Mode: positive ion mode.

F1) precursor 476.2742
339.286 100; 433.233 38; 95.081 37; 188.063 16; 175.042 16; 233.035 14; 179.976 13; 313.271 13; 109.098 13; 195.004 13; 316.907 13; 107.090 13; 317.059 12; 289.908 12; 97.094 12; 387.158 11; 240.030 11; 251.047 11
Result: A weak lead: LPE 16:0, C21H44NO7P, [M+Na]+. Retention 407 s.

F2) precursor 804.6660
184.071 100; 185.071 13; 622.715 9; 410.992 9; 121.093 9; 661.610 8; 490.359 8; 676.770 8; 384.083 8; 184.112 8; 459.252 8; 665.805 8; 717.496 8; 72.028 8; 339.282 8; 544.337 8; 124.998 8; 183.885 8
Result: A weak lead: SM 40:1;O3, C45H91N2O7P, [M+H]+. The selected precursor is its M+1 isotope peak. Retention 408 s.

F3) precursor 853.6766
184.071 100; 794.605 30 (C44H86NNaO7P+ (C3H9N lost)); 792.616 24 (C45H88NNaO6P+ (C2H7NO lost)); 853.676 19 (C47H95N2NaO7P+ (precursor)); 546.177 16; 213.161 15; 752.663 14; 193.127 14; 591.508 14; 418.242 13; 668.487 13; 771.403 13; 93.027 13; 206.087 13; 453.737 13; 577.507 13; 695.570 13; 780.557 13
Result: Best ion formula, uncertain: C47H95N2NaO7P+. Another ion of the same compound would help confirm this. Retention 487 s.

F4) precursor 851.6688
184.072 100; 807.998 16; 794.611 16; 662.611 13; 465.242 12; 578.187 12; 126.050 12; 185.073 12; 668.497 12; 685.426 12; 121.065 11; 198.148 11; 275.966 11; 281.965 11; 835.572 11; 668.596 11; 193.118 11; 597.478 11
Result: A weak lead: PC O-42:5, C50H92NO7P, [M+H]+. The selected precursor is its M+1 isotope peak. Retention 526 s.

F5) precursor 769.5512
184.072 100; 574.550 29; 264.266 25 (C18H34N+); 709.496 22; 627.535 19; 631.560 18; 164.005 16; 711.536 16; 575.564 14; 165.029 14 (C7H5N2O3+); 562.555 14 (C37H72NO2+); 104.099 13; 587.520 13; 162.848 13; 166.080 13; 565.531 13; 593.563 13; 245.126 12
Result: A weak lead: PC 34:5, C42H74NO8P, [M+NH4]+. This scan alone may not settle the call. Retention 529 s.

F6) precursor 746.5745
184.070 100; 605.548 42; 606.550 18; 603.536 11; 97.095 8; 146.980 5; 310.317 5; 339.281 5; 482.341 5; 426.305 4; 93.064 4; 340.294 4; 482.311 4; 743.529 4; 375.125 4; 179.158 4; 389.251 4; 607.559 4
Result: Best ion formula, uncertain: C41H81NO8P+. Retention 616 s.

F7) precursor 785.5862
184.072 100; 785.582 29 (C43H82N2O8P+ (precursor)); 598.483 21; 216.918 14; 146.978 13; 722.479 11; 666.467 11; 188.101 10; 335.179 10; 559.512 10; 576.562 10; 104.104 9; 185.079 9 (C9H13O4+); 87.098 9; 606.568 9; 264.269 9 (C18H34N+); 649.620 9 (C41H81N2O3+ (C2HO5P lost)); 167.995 9
Result: Best ion formula, uncertain: C43H82N2O8P+. This scan alone may not settle the call. Retention 658 s.

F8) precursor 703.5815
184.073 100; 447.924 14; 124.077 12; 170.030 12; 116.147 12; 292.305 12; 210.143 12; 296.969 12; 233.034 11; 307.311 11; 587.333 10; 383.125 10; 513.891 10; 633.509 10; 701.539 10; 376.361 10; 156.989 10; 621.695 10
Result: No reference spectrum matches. No formula scored well. Small ions: 124.077 C7H10NO+. Retention 754 s.

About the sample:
Source given for the study: Homo sapiens
Acquired on: maXis
Preparation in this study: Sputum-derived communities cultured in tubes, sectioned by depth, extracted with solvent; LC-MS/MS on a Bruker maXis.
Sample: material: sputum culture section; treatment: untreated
Study: 3D WinCF Tubes
